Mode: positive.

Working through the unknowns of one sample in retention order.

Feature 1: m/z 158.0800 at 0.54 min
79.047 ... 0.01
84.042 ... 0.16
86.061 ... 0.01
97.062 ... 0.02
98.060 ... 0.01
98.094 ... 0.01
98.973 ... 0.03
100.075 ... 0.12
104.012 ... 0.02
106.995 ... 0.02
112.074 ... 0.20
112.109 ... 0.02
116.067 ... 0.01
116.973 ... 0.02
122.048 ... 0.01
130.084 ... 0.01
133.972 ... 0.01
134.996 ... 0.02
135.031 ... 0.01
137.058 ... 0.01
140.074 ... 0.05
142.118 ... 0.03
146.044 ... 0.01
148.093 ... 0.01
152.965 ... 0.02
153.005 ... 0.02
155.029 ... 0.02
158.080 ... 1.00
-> Composition C7H12NO3+; not identified further. This scan alone may not settle the call.

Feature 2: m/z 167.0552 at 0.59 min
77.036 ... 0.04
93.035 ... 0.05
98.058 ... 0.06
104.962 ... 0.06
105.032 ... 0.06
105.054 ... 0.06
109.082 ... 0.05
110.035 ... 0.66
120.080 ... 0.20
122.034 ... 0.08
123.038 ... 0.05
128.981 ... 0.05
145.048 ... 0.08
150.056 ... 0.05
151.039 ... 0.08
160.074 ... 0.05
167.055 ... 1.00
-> Mass differences fit CH3NO to 122.034. Small ions: 122.034 C5H4N3O+, 105.054 C4H9O3+.

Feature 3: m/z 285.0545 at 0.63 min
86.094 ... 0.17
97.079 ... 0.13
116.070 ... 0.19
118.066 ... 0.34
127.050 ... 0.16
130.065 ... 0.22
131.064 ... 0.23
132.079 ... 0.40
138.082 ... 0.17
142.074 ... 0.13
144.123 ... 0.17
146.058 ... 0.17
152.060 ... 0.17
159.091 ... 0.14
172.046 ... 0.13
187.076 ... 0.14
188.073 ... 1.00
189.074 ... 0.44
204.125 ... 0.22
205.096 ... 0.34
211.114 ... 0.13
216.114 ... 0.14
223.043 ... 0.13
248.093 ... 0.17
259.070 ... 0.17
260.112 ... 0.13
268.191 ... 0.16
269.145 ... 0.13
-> Mass differences fit H3PO4 to 187.076. Small ions: 159.091 C10H11N2+, 130.065 C9H8N+, 127.050 C5H7N2O2+, 116.070 C5H10NO2+. Commonly read as 130.065 (indole methylene), though other structures fit.

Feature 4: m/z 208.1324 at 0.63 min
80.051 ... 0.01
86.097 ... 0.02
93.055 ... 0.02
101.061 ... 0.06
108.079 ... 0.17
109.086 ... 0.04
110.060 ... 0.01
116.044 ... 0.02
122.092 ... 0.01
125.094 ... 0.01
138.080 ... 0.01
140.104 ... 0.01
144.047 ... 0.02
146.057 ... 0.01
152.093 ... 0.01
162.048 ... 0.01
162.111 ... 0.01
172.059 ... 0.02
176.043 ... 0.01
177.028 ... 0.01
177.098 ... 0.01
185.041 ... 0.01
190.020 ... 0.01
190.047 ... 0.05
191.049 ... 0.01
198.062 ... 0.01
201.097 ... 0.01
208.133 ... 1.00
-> Tentative composition C12H18NO2+.

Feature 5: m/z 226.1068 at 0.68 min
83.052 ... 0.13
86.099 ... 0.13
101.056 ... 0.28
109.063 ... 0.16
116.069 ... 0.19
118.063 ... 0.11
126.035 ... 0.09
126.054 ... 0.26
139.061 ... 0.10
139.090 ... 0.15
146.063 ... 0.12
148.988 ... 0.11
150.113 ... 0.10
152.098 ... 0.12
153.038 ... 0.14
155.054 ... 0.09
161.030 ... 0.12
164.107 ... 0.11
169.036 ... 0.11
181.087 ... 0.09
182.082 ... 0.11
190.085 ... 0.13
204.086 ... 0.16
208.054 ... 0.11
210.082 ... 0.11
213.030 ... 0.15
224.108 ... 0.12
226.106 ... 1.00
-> Tentative composition C11H16NO4+.

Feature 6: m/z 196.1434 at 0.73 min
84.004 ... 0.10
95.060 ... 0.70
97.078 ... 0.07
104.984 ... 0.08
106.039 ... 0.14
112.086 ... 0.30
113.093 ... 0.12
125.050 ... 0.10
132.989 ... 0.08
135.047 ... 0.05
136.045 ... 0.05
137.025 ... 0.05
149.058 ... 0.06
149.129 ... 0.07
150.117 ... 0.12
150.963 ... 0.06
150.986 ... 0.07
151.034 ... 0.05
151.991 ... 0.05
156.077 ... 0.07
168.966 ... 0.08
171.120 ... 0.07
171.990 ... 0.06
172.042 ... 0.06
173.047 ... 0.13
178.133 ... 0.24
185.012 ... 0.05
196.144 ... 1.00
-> Likely formula C10H17N3O ([M+H]+, ion C10H18N3O+).

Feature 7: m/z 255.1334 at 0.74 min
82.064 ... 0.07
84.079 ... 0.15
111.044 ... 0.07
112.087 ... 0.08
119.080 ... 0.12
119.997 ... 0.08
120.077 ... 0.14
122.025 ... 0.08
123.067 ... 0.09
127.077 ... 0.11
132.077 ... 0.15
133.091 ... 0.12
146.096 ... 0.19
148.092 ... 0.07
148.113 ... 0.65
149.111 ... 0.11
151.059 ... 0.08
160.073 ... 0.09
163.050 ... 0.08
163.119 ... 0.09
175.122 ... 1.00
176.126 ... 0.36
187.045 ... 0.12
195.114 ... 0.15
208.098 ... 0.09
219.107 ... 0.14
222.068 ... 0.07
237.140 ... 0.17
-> Likely pyrraline, NC(CCCCn1c(C=O)ccc1CO)C(=O)O or a close isomer (C12H18N2O4, [M+H]+).

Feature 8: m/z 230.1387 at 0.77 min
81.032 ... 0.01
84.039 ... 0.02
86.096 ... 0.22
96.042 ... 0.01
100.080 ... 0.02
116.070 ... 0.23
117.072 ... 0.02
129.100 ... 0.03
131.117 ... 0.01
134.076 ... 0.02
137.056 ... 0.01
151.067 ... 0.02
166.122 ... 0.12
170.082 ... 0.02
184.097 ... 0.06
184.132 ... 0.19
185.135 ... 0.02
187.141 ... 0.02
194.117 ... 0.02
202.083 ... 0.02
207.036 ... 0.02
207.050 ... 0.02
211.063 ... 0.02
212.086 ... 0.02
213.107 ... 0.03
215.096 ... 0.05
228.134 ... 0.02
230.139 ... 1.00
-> Likely formula C11H19NO4 ([M+H]+, ion C11H20NO4+).
